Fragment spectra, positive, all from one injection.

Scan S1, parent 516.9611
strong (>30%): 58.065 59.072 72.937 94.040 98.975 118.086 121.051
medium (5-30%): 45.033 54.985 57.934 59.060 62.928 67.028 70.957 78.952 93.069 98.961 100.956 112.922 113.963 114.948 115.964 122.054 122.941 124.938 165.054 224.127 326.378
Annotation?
Low-mass fragments fit 94.040 C4H4N3+, 59.060 C2H7N2+, 58.065 C3H8N+. Formula: undetermined. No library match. Observed at 1402 s.

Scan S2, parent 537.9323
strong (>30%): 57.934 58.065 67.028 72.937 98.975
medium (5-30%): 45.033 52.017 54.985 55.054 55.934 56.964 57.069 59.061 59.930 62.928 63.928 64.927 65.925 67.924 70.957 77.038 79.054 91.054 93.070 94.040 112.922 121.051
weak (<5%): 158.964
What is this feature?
Low-mass fragments fit 94.040 C4H4N3+, 93.070 C7H9+, 91.054 C7H7+, 59.061 C2H7N2+, 58.065 C3H8N+. Often a marker: 91.054 (benzyl or tropylium); isomers are possible. Formula: undetermined. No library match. Observed at 1403 s.

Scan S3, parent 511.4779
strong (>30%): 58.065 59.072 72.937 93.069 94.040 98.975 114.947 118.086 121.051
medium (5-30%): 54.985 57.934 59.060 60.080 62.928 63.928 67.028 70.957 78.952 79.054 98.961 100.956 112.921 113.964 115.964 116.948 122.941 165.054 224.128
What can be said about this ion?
Low-mass fragments fit 118.086 C5H12NO2+, 94.040 C4H4N3+, 59.060 C2H7N2+, 58.065 C3H8N+. Formula: undetermined. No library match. Observed at 1403 s.

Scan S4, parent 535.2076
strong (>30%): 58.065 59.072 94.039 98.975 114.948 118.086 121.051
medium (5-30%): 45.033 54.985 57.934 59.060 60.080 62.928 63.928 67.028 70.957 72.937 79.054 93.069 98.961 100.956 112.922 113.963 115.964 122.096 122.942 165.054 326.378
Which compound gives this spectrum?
Low-mass fragments fit 59.060 C2H7N2+, 58.065 C3H8N+. Formula: undetermined. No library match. Observed at 1404 s.

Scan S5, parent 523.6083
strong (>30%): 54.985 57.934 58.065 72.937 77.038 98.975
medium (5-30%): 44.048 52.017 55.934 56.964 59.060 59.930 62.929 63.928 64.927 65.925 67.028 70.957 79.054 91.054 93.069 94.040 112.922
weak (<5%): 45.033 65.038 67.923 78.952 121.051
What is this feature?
Low-mass fragments fit 94.040 C4H4N3+, 91.054 C7H7+, 79.054 C6H7+, 59.060 C2H7N2+, 58.065 C3H8N+. Often a marker: 91.054 (benzyl or tropylium); isomers are possible. Formula: undetermined. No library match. Observed at 1404 s.

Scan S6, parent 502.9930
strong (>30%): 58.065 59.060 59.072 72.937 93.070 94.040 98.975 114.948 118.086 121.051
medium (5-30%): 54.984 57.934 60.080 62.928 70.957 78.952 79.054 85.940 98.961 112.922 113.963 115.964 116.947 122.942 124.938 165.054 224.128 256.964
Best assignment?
Reads as inorganic or metal-containing ion. Observed at 1405 s.

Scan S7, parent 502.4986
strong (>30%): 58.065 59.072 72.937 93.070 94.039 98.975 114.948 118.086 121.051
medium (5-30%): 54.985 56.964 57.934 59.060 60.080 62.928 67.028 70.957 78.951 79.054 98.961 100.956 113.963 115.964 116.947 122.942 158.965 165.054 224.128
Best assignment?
Low-mass fragments fit 118.086 C5H12NO2+, 93.070 C7H9+, 79.054 C6H7+. Formula: undetermined. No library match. Observed at 1405 s.

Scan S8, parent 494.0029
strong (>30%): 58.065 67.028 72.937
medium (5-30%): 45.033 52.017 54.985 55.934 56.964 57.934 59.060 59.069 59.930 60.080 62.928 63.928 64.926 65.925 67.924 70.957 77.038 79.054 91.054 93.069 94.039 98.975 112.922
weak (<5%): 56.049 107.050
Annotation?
Low-mass fragments fit 91.054 C7H7+, 59.060 C2H7N2+. Often a marker: 91.054 (benzyl or tropylium); isomers are possible. Formula: undetermined. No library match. Observed at 1406 s.

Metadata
Organism listed for the study: Water
Preparation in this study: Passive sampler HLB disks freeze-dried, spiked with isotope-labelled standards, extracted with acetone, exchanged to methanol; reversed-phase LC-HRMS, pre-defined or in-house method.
Material: river water passive sampler extract
Method: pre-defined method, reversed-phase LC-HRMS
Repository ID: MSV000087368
